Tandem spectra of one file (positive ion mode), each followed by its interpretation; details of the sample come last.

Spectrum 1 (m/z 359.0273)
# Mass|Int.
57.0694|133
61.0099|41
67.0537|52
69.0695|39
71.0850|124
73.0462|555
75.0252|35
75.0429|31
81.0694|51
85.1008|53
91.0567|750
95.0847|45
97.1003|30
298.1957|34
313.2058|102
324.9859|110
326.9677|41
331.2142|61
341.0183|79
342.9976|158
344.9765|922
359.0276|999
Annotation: Fragments with one fitting formula: 85.1008 C6H13+, 81.0694 C6H9+, 71.0850 C5H11+, 67.0537 C5H7+, 57.0694 C4H9+. Retention 9.8 min.

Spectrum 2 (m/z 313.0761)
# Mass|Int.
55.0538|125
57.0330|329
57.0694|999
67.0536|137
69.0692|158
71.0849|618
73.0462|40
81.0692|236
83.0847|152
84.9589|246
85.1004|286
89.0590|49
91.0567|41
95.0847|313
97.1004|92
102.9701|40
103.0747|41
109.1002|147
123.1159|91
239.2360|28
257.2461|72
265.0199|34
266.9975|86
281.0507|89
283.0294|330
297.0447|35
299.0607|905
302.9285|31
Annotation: Fragments with one fitting formula: 109.1002 C8H13+, 97.1004 C7H13+, 95.0847 C7H11+, 85.1004 C6H13+, 83.0847 C6H11+, 81.0692 C6H9+, 71.0849 C5H11+, 69.0692 C5H9+, 67.0536 C5H7+, 57.0694 C4H9+, 57.0330 C3H5O+, 55.0538 C4H7+. Retention 9.9 min.

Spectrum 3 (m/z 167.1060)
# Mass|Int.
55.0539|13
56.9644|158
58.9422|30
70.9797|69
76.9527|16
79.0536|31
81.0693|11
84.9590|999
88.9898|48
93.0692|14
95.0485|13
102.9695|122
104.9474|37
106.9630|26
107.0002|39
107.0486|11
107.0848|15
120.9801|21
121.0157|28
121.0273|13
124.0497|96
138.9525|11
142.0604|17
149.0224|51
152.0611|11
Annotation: Likely formula C10H14O2 ([M+H]+, ion C10H15O2+). Much of the strong signal is not assigned to this ion. Retention 9.9 min.

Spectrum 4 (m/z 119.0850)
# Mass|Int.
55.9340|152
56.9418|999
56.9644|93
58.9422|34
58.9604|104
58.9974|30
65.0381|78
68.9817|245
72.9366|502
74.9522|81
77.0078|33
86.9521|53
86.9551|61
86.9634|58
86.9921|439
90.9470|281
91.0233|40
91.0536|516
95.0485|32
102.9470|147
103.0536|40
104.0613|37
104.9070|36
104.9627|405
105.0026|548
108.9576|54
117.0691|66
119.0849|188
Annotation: Composition C9H11+; not identified further. May be an in-source fragment. Much of the strong signal is not assigned to this ion. Retention 9.9 min.

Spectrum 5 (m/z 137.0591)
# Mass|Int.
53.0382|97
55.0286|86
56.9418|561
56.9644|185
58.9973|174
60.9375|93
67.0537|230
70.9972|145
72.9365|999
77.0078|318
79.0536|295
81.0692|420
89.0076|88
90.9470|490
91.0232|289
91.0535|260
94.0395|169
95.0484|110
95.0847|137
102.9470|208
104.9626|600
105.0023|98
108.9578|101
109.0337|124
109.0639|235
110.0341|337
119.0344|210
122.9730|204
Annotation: Tentative composition C8H9O2+. The call may need more than this one scan. Much of the strong signal is not assigned to this ion. Retention 9.9 min.

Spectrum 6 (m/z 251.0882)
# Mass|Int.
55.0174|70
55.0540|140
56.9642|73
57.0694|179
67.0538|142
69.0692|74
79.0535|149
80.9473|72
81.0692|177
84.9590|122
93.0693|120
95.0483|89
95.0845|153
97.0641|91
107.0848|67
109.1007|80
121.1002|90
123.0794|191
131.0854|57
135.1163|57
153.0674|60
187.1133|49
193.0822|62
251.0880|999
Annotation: Likely formula C11H16O5 ([M+Na]+, ion C11H16NaO5+). A better scan would help confirm this. Estimated probability 0.75. Retention 10.0 min.
Assigned peaks: m/z 55.0174 C3H3O+; m/z 55.0540 C4H7+; m/z 57.0694 C4H9+; m/z 67.0538 C5H7+; m/z 69.0692 C5H9+; m/z 79.0535 C6H7+; m/z 81.0692 C6H9+; m/z 93.0693 C7H9+; m/z 95.0483 C6H7O+; m/z 95.0845 C7H11+; m/z 97.0641 C6H9O+; m/z 107.0848 C8H11+; m/z 109.1007 C8H13+; m/z 121.1002 C9H13+; m/z 123.0794 C8H11O+; m/z 131.0854 C10H11+; m/z 193.0822 C9H14NaO3+ (loss of C2H2O2); m/z 251.0880 C11H16NaO5+ (precursor)

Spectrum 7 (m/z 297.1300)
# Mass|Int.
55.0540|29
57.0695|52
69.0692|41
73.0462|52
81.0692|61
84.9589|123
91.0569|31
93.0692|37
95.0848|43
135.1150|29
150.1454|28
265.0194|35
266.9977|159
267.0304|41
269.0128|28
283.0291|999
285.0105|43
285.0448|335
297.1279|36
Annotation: Tentative composition C13H22NaO6+. The call may need more than this one scan. Much of the strong signal is not assigned to this ion. Retention 10.0 min.

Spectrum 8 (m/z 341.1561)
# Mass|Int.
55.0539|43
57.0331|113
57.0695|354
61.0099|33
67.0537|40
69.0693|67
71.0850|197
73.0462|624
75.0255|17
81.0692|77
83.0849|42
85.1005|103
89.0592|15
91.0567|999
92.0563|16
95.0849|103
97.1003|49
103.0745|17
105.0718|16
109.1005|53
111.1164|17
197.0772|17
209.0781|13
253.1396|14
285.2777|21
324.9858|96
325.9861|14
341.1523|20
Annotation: Tentative composition C15H26NaO7+. The call may need more than this one scan. Much of the strong signal is not assigned to this ion. Retention 10.0 min.

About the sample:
MS platform: Orbitrap Fusion Lumos
Run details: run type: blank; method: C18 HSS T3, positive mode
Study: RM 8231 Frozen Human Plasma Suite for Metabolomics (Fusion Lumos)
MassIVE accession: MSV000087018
